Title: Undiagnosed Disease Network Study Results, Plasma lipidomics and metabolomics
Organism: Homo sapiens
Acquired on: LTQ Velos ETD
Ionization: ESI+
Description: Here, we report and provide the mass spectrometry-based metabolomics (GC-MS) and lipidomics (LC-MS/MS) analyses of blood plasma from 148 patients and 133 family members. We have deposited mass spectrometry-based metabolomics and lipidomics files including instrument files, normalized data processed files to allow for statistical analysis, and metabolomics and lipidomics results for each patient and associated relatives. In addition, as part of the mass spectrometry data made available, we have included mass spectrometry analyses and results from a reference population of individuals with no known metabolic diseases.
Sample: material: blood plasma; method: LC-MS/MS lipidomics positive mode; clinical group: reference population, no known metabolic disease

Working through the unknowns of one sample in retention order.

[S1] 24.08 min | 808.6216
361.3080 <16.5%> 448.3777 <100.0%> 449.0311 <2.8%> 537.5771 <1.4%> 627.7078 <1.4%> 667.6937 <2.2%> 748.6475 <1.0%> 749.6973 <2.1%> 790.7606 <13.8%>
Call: The ion is C47H87NO7P+. Likely class: Glycerophospholipids. This scan alone may not settle the call.
Peaks:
448.3777 C28H50NO3+

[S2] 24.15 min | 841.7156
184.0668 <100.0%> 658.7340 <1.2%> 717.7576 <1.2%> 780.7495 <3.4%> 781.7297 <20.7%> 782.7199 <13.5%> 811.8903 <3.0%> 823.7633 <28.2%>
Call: Best ion formula, uncertain: C49H98N2O6P+. This scan alone may not settle the call. Some main peaks are unassigned, so the spectrum may be mixed.

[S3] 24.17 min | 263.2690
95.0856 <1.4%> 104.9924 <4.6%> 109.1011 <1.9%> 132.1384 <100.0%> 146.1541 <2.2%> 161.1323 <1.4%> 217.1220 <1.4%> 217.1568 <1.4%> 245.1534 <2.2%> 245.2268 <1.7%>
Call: Best ion formula, uncertain: C14H35N2O2+.
Peaks:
132.1384 C7H18NO+

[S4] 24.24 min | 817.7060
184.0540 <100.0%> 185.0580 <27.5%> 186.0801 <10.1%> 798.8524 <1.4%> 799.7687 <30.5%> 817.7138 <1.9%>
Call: Best ion formula, uncertain: C47H96N2O6P+. What was isolated is the M+2 isotope of that ion.

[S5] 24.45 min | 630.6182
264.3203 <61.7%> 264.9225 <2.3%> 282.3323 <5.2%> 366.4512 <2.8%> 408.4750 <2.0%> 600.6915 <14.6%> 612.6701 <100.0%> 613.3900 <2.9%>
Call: The ion is C42H80NO2+. This scan alone may not settle the call. Some main peaks are unassigned, so the spectrum may be mixed.

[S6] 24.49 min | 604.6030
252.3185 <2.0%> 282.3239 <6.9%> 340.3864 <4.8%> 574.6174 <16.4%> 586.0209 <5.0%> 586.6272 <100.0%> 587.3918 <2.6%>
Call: Reads as inorganic or metal-containing ion.

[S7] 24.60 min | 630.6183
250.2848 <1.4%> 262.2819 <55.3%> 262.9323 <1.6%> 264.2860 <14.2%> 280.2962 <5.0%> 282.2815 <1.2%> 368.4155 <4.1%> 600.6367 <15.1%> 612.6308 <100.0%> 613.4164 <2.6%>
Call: The ion is C42H80NO2+. This scan alone may not settle the call. Some main peaks are unassigned, so the spectrum may be mixed.

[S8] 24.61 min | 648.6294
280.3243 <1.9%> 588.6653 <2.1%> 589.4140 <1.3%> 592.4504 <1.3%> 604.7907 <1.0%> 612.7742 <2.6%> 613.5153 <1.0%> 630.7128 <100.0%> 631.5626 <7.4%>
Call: Best ion formula, uncertain: C42H82NO3+. This ion alone may not settle the call. Some main peaks are unassigned, so the spectrum may be mixed.

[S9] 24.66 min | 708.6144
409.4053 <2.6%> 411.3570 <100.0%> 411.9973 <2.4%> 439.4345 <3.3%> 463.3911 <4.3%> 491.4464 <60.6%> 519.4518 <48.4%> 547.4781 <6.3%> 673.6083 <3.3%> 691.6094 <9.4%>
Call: Best ion formula, uncertain: C43H82NO6+. This scan alone may not settle the call.
Peaks:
491.4464 C32H59O3+

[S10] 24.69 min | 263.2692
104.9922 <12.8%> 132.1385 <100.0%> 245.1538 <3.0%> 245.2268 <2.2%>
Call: Best ion formula, uncertain: C14H35N2O2+.
Peaks:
132.1385 C7H18NO+

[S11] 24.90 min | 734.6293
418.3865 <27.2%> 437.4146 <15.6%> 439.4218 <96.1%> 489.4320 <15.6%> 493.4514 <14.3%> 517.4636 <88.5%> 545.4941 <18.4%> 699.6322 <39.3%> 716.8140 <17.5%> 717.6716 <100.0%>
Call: Best ion formula, uncertain: C45H84NO6+. This scan alone may not settle the call.

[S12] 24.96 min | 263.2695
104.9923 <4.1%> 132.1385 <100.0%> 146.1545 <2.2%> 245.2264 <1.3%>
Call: Best ion formula, uncertain: C14H35N2O2+.
Peaks:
132.1385 C7H18NO+

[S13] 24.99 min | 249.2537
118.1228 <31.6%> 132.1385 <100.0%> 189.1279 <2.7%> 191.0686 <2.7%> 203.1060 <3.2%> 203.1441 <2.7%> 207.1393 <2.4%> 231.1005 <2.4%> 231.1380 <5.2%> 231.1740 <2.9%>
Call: Small ions: 132.1385 C7H18NO+, 118.1228 C6H16NO+.

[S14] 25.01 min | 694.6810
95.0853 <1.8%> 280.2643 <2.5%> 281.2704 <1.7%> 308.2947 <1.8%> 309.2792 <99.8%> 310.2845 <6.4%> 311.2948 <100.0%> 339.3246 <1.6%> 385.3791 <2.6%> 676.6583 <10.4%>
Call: Tentative formulas, best first: C43H88N3O3+ (score 0.68, explains 75%). Top candidate: [M+H]+ of C43H87N3O3. Under C43H88N3O3+: assigned ions: 311.2948 C20H39O2+, 309.2792 C20H37O2+.

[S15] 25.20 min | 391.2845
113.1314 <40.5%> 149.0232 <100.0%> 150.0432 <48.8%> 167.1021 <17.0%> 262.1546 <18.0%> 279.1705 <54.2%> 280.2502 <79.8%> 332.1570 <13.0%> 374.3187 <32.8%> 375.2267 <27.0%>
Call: Likely formula C24H38O4 ([M+H]+, ion C24H39O4+).

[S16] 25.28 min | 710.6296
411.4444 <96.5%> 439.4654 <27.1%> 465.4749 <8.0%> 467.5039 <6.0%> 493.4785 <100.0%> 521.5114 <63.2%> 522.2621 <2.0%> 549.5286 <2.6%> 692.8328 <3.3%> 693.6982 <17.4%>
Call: The ion is C43H84NO6+. This scan alone may not settle the call.

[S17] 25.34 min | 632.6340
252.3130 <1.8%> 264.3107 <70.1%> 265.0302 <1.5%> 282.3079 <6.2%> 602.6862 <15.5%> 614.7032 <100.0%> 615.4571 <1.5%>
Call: Reads as inorganic or metal-containing ion.

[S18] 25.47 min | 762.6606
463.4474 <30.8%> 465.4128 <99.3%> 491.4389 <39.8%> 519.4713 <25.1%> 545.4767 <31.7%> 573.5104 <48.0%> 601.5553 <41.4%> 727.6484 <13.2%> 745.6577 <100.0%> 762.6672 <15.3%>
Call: Best ion formula, uncertain: C47H88NO6+.
Peaks:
762.6672 precursor
745.6577 C47H87NO5+•
727.6484 C47H85NO4+•
601.5553 C40H73O3+
573.5104 C34H69O6+
545.4767 C32H65O6+

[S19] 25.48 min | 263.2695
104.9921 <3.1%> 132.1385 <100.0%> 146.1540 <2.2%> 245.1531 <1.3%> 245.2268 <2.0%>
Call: Best ion formula, uncertain: C14H35N2O2+.
Peaks:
132.1385 C7H18NO+

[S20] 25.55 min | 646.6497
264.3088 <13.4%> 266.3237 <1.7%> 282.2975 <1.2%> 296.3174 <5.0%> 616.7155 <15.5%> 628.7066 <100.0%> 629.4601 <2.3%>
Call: The ion is C43H84NO2+. This scan alone may not settle the call. Some main peaks are unassigned, so the spectrum may be mixed.

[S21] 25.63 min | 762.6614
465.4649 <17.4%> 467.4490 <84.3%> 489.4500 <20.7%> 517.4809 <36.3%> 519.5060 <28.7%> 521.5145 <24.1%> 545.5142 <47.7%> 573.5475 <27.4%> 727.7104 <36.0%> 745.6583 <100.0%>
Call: Best ion formula, uncertain: C47H88NO6+.
Peaks:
745.6583 C47H87NO5+•
573.5475 C35H73O5+
545.5142 C33H69O5+
517.4809 C31H65O5+
489.4500 C29H61O5+
467.4490 C33H57N+•

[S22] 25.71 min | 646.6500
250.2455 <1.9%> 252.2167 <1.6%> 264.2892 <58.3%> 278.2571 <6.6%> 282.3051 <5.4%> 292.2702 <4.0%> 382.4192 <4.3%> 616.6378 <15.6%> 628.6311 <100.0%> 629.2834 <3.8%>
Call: The ion is C43H84NO2+. This scan alone may not settle the call.

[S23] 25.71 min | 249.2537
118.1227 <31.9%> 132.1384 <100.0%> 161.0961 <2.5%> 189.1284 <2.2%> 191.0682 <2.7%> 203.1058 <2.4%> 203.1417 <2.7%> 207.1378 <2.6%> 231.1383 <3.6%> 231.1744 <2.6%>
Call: Small ions: 132.1384 C7H18NO+, 118.1227 C6H16NO+.

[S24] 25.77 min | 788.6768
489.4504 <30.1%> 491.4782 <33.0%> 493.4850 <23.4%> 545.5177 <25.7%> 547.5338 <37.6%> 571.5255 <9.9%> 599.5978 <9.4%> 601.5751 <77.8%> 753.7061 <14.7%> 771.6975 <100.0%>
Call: Best ion formula, uncertain: C49H90NO6+.
Peaks:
601.5751 C37H77O5+
599.5978 C38H79O4+
545.5177 C36H67NO2+•
489.4504 C29H61O5+

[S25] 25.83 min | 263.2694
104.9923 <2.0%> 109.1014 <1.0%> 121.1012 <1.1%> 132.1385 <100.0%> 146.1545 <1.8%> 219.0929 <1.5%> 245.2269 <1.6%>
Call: Best ion formula, uncertain: C14H35N2O2+.
Peaks:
132.1385 C7H18NO+

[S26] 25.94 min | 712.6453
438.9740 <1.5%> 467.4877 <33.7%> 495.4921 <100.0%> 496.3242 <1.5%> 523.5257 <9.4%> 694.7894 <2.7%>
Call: Best ion formula, uncertain: C43H86NO6+. This scan alone may not settle the call. Some main peaks are unassigned, so the spectrum may be mixed.

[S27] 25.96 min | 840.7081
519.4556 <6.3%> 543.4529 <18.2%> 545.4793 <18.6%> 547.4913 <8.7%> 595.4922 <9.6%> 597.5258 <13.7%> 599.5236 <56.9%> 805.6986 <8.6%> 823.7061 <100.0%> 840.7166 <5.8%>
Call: Best ion formula, uncertain: C53H94NO6+.
Peaks:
840.7166 precursor
823.7061 C53H93NO5+•
599.5236 C36H71O6+
597.5258 C40H69O3+
595.4922 C36H67O6+
547.4913 C32H67O6+
545.4793 C32H65O6+
519.4556 C37H59O+

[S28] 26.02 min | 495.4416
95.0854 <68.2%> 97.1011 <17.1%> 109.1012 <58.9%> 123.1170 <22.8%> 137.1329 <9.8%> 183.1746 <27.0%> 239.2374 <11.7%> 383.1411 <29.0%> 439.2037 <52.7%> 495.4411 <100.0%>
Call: Best ion formula, uncertain: C31H59O4+.
Peaks:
495.4411 precursor
239.2374 C16H31O+
183.1746 C12H23O+
137.1329 C10H17+
123.1170 C9H15+
109.1012 C8H13+
97.1011 C7H13+
95.0854 C7H11+

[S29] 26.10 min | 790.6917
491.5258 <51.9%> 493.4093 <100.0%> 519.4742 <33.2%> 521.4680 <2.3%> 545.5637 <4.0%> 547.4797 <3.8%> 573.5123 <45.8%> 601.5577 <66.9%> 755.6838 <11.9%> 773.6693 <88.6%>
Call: Best ion formula, uncertain: C49H92NO6+. Likely class: Glycerolipids.
Peaks:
773.6693 C49H89O6+ loss of NH3
601.5577 C40H73O3+
573.5123 C37H67NO3+•
545.5637 C38H73O+

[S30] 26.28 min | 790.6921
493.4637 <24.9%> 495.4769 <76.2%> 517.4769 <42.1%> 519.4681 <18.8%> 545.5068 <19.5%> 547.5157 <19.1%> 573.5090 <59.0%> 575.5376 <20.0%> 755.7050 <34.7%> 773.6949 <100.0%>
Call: Best ion formula, uncertain: C49H92NO6+.
